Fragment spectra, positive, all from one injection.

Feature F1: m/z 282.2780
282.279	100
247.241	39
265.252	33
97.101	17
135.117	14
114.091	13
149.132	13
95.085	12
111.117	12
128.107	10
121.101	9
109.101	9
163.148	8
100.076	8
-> A weak lead: FA 18:1 amide, C18H35NO, [M+H]+. It comes off at 4389 s.
Annotated peaks: 95.085 C7H11+; 97.101 C7H13+; 100.076 C5H10NO+; 109.101 C8H13+; 111.117 C8H15+; 114.091 C6H12NO+; 121.101 C9H13+; 128.107 C7H14NO+; 135.117 C10H15+; 149.132 C11H17+; 247.241 C18H31+ (loss of H2O + NH3); 265.252 C18H33O+ (loss of NH3); 282.279 precursor

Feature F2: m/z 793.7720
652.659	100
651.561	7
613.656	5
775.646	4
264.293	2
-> Ion formula probably C50H101N2O4+. It comes off at 4383 s.
Annotated peaks: 652.659 C42H86NO3+

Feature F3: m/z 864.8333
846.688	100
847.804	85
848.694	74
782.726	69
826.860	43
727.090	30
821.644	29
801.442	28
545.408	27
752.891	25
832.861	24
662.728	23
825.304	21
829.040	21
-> Ion formula probably C55H110NO5+. A better scan would help confirm this. It comes off at 4397 s.

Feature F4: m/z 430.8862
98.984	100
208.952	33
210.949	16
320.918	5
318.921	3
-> Reads as inorganic or metal-containing ion. It comes off at 4408 s.

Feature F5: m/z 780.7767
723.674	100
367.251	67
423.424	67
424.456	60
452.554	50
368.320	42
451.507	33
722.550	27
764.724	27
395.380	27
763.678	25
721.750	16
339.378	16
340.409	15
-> Ion formula probably C50H102NO4+. A better scan would help confirm this. Some main peaks are unassigned, so the spectrum may be mixed. It comes off at 4403 s.

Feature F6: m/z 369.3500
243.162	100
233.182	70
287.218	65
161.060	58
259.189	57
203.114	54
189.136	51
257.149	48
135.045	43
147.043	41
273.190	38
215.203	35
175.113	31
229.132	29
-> Ion formula C27H45+; adduct and structure open. A better scan would help confirm this. Some main peaks are unassigned, so the spectrum may be mixed. It comes off at 4424 s.

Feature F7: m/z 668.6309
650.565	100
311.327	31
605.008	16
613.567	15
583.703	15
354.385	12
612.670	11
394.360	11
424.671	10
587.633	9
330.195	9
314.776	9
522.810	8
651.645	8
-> Ion formula probably C45H82NO2+. A better scan would help confirm this. It comes off at 4433 s.

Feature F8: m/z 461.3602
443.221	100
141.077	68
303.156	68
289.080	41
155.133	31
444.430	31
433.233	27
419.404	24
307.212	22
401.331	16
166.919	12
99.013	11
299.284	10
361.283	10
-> Ion formula probably C29H49O4+. A better scan would help confirm this. Some main peaks are unassigned, so the spectrum may be mixed. It comes off at 4421 s.

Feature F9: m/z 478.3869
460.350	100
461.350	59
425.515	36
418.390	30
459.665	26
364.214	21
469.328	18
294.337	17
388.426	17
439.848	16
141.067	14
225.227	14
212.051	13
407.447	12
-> Ion formula probably C29H52NO4+. It comes off at 4417 s.

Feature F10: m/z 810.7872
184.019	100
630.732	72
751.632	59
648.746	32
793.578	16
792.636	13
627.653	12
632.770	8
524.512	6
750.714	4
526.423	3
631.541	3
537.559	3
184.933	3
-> Ion formula probably C51H104NO5+. It comes off at 4371 s.

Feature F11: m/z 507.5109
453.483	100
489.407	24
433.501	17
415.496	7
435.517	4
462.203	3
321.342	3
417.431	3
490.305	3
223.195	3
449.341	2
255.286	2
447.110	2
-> Ion formula probably C34H67O2+. A better scan would help confirm this. It comes off at 4360 s.

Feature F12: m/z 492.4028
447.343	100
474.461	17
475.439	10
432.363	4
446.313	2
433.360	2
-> Ion formula probably C30H54NO4+. A better scan would help confirm this. It comes off at 4423 s.

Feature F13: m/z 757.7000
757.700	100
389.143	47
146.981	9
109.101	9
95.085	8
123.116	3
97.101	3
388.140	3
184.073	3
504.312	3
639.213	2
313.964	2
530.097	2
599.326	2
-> Ion formula probably C48H94NaO4+. This ion alone may not settle the call. It comes off at 4376 s.

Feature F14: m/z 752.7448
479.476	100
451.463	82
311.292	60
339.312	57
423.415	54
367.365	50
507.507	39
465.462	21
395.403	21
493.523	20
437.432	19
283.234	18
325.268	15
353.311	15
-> Ion formula probably C48H98NO4+. A better scan would help confirm this. It comes off at 4372 s.

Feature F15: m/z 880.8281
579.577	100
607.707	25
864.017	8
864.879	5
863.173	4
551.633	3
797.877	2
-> Ion formula probably C55H110NO6+. It comes off at 4368 s.

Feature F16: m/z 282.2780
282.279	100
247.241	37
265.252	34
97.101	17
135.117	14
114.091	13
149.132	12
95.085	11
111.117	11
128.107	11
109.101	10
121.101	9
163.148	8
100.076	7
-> A weak lead: FA 18:1 amide, C18H35NO, [M+H]+. It comes off at 4451 s.
Annotated peaks: 95.085 C7H11+; 97.101 C7H13+; 100.076 C5H10NO+; 109.101 C8H13+; 111.117 C8H15+; 114.091 C6H12NO+; 121.101 C9H13+; 128.107 C7H14NO+; 135.117 C10H15+; 149.132 C11H17+; 247.241 C18H31+ (loss of H2O + NH3); 265.252 C18H33O+ (loss of NH3); 282.279 precursor

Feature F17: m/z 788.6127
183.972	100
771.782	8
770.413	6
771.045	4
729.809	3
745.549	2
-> Ion formula probably C44H87NO8P+. It comes off at 4401 s.

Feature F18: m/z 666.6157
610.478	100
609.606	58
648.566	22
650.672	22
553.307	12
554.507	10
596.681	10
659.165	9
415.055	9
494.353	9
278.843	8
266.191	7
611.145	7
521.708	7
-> Ion formula probably C45H80NO2+. A better scan would help confirm this. It comes off at 4382 s.

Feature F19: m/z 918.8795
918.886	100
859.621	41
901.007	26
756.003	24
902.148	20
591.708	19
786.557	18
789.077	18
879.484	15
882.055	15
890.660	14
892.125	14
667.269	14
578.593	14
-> Ion formula probably C59H116NO5+. A better scan would help confirm this. Some main peaks are unassigned, so the spectrum may be mixed. It comes off at 4434 s.

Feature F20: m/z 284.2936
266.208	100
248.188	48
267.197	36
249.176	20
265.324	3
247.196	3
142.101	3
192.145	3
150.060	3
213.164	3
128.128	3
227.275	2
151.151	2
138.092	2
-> Ion formula probably C18H38NO+. A better scan would help confirm this. Some main peaks are unassigned, so the spectrum may be mixed. It comes off at 4356 s.

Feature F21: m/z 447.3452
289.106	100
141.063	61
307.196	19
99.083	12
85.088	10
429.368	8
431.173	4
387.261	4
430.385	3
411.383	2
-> Ion formula probably C28H47O4+. A better scan would help confirm this. Some main peaks are unassigned, so the spectrum may be mixed. It comes off at 4381 s.

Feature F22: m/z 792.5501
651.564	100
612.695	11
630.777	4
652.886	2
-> Ion formula probably C45H79NO8P+. A better scan would help confirm this. It comes off at 4386 s.

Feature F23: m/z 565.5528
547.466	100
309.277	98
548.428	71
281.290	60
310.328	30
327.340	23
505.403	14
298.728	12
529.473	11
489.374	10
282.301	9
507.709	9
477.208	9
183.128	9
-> Ion formula probably C37H73O3+. A better scan would help confirm this. It comes off at 4408 s.

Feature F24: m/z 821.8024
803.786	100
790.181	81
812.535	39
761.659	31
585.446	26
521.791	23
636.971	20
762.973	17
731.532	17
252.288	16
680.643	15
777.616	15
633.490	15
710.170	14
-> Ion formula probably C52H105N2O4+. This ion alone may not settle the call. It comes off at 4413 s.

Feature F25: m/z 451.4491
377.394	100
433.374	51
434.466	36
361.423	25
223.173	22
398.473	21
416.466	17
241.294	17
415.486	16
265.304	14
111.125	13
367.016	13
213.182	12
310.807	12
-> Ion formula probably C30H59O2+. A better scan would help confirm this. It comes off at 4394 s.

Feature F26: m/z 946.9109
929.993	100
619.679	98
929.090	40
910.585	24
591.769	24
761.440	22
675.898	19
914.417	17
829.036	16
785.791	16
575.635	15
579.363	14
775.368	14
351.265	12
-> Ion formula probably C61H120NO5+. A better scan would help confirm this. It comes off at 4461 s.

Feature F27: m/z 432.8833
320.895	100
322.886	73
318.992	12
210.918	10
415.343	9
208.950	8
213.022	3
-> Reads as inorganic or metal-containing ion. A better scan would help confirm this. It comes off at 4425 s.

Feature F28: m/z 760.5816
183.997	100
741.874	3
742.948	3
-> Ion formula C42H83NO8P+; adduct and structure open. A better scan would help confirm this. Some main peaks are unassigned, so the spectrum may be mixed. It comes off at 4366 s.

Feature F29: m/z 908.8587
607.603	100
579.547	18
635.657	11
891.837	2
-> Likely formula C57H110O6 ([M+NH4]+, ion C57H114NO6+). It comes off at 4406 s.
Annotated peaks: 607.603 C40H79O3+

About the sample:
Organism: Mus musculus
Mass spectrometer: LTQ Orbitrap Velos
Extract: MPLEx chloroform/methanol, lipid phase
Material: brain cortex
Treatment: West Nile virus E218A mutant
Method: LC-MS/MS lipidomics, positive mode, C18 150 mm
Strain: C57BL/6J
Time: 6 days
Title: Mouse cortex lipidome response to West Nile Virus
Keywords: omics, lipidomics, WNV
